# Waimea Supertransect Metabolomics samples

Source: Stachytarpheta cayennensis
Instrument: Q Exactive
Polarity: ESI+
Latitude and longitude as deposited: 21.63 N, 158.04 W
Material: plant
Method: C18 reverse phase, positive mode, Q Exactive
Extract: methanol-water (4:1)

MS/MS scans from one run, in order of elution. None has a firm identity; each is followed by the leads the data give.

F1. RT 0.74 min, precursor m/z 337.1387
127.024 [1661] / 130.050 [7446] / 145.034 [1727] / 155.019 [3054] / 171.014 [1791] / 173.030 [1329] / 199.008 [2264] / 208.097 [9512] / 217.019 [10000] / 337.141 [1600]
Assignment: Tentative composition C16H21N2O6+. A better scan would help confirm this.

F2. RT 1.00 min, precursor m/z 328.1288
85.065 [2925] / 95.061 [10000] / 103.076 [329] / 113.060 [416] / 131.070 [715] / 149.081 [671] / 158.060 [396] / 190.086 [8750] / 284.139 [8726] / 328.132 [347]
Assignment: Mass differences fit CO2 to 284.139. By mass alone: 149.081 C6H13O4+, 95.061 C5H7N2+, 85.065 C5H9O+.

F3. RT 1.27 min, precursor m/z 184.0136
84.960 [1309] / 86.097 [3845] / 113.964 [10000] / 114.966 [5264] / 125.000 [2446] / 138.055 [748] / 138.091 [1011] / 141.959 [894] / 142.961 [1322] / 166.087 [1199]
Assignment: Likely inorganic or metal-containing ion.
